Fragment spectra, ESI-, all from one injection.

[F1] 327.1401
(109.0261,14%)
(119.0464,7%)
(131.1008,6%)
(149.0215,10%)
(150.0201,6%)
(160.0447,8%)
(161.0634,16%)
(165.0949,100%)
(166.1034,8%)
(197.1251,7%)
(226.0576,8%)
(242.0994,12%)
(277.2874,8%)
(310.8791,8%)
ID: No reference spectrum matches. No confident formula.

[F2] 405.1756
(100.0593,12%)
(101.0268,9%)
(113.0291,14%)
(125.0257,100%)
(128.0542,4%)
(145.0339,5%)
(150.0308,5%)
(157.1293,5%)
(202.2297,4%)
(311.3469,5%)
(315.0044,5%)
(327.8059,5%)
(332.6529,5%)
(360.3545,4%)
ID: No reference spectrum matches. Ranked ion formulas (unconfirmed): C20H26FN4O2S- (score 0.69, explains 51%). The first would be C20H27FN4O2S as [M-H]-. If C20H26FN4O2S-: peaks explained: 150.0308 C6H4N3O2-, 145.0339 C6H9O2S-, 128.0542 C6H10NS-.

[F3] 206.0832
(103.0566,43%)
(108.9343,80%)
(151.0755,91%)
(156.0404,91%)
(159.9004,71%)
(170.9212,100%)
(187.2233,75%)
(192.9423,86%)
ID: Best ion formula, uncertain: C11H12NO3-. Some main peaks are unassigned, so the spectrum may be mixed.

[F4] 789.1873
(119.0515,3%)
(151.0033,2%)
(163.0402,6%) C9H7O3-
(179.0578,12%)
(255.0296,3%)
(271.0253,7%)
(300.0283,100%) C15H8O7-•
(463.0890,10%) C21H19O12-
ID: Best ion formula, uncertain: C36H37O20-. Confidence 0.69.
Possible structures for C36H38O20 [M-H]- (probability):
0.16 Heteronoside, COc1cc(C(=O)OC2C(O)C(C)OC(OCC3OC(Oc4c(-c5ccc(O)c(O)c5)oc5cc(O)cc(O)c5c4=O)C(O)C(O)C3O)C2O)cc(OC)c1O
0.84 something else

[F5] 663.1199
(151.0043,5%)
(179.0003,3%)
(255.0307,8%)
(271.0255,17%)
(299.0193,4%)
(300.0277,100%) C15H8O7-•
(323.0202,2%)
ID: Best ion formula, uncertain: C29H27O18-. Confidence 0.75.

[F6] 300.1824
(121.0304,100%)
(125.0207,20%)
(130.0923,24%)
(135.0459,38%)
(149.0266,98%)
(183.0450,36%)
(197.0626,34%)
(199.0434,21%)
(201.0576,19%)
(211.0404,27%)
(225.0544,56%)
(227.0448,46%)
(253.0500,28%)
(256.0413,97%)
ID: Best ion formula, uncertain: C15H26NO5-. Some main peaks are unassigned, so the spectrum may be mixed.

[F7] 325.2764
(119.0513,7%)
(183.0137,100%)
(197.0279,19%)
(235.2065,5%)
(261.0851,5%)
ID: Best ion formula, uncertain: C20H37O3-. Some main peaks are unassigned, so the spectrum may be mixed.

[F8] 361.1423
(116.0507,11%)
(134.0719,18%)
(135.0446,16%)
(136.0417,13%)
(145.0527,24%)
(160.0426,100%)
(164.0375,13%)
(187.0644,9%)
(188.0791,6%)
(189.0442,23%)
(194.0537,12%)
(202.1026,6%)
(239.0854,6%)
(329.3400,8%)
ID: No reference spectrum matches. No confident formula. Low-mass fragments fit 134.0719 C7H8N3-, 116.0507 C8H6N-.

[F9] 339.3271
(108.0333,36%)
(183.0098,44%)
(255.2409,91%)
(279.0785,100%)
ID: Best ion formula, uncertain: C22H43O2-. Some main peaks are unassigned, so the spectrum may be mixed.

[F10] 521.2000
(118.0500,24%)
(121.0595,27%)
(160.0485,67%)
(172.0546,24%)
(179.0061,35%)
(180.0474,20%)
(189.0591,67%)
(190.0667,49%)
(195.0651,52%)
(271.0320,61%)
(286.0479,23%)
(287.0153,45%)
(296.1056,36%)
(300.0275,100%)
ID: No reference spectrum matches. No confident formula. Low-mass fragments fit 118.0500 C4H8NO3-.

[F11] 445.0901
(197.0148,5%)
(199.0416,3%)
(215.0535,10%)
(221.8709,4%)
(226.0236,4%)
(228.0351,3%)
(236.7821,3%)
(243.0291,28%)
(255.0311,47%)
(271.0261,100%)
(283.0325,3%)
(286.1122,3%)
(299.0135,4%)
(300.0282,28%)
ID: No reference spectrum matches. Ranked ion formulas (unconfirmed): C20H17N2O10- (score 0.60, explains 85%); C21H21N2O5S2- (score 0.25, explains 93%). The first would be C20H18N2O10 as [M-H]-.

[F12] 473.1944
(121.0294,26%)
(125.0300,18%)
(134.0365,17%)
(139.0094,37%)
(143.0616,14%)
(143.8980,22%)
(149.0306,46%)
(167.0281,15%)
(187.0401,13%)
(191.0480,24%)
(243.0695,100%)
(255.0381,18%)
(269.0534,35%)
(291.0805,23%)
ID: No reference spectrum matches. No confident formula. Low-mass fragments fit 143.0616 C9H7N2-.

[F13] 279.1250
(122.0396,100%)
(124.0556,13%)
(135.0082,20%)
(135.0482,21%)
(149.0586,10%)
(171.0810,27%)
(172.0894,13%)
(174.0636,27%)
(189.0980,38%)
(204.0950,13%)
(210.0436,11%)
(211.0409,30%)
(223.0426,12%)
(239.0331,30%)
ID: Best ion formula, uncertain: C15H19O5-. Some main peaks are unassigned, so the spectrum may be mixed.

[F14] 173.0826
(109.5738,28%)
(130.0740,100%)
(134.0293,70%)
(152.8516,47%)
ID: Best ion formula, uncertain: C8H13O4-. Some main peaks are unassigned, so the spectrum may be mixed.

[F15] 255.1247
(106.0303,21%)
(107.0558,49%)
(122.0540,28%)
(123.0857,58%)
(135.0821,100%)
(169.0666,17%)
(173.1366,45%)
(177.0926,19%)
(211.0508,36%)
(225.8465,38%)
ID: Best ion formula, uncertain: C13H19O5-. Some main peaks are unassigned, so the spectrum may be mixed.

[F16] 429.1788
(107.0127,4%)
(119.0440,16%)
(136.0153,4%)
(151.0013,15%)
(183.0452,7%) C12H7O2-
(211.0466,8%) C7H7N4O4-
(227.0341,79%) C13H7O4-
(255.0308,100%)
(263.0918,4%) C14H15O5- loss of C7H10N4O
(271.0623,10%) C15H11O5- loss of C6H14N4O
(284.0484,11%)
(300.8131,5%)
(333.2115,4%)
(424.8276,6%)
ID: Best ion formula, uncertain: C21H25N4O6-. Confidence 0.77.

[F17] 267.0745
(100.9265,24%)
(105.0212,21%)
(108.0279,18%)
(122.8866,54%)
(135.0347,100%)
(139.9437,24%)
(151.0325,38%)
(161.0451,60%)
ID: Best ion formula, uncertain: C10H11N4O5-. Some main peaks are unassigned, so the spectrum may be mixed.

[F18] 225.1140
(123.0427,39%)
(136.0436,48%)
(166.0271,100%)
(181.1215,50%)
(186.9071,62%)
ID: Ion formula C12H17O4-; adduct and structure open.

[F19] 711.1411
(151.0052,4%)
(178.9998,3%)
(255.0292,4%)
(271.0243,7%)
(300.0279,100%) C15H8O7-•
(505.0974,3%)
ID: Ion C30H31O20-, likely [M-H]- of C30H32O20; structure open. Confidence 0.75.

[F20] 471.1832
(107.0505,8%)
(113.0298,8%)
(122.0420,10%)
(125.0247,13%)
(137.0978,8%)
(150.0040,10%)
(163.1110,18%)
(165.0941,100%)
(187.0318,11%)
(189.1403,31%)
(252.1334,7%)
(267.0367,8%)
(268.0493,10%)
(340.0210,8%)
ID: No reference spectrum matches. No confident formula. Low-mass fragments fit 137.0978 C9H13O-, 125.0247 C6H5O3-, 107.0505 C7H7O-.

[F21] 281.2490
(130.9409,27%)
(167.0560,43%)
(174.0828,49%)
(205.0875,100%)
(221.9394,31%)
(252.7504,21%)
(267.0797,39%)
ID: Best ion formula, uncertain: C18H33O2-. Some main peaks are unassigned, so the spectrum may be mixed.

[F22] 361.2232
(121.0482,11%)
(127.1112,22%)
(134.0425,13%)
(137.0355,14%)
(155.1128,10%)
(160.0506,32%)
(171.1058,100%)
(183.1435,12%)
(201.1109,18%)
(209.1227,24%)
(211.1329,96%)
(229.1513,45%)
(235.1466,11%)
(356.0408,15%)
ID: Best ion formula, uncertain: C18H33O7-. Some main peaks are unassigned, so the spectrum may be mixed.

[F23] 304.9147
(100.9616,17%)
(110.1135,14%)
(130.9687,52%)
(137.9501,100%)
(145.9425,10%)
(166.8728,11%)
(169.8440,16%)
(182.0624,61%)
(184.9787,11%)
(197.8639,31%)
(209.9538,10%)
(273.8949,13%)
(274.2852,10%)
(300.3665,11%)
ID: Reads as inorganic or metal-containing ion. Confidence 0.65.

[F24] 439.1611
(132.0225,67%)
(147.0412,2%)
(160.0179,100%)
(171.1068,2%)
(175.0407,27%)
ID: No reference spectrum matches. Ranked ion formulas (unconfirmed): C15H28N4O9P- (score 0.21, explains 92%).

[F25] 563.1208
(108.0423,2%)
(152.0105,8%)
(199.0412,4%) C12H7O3-
(227.0337,5%) C13H7O4-
(243.0322,15%)
(255.0307,18%)
(271.0249,40%)
(299.0202,100%)
(314.0477,20%)
ID: Best ion formula, uncertain: C29H23O12-. Confidence 0.85.
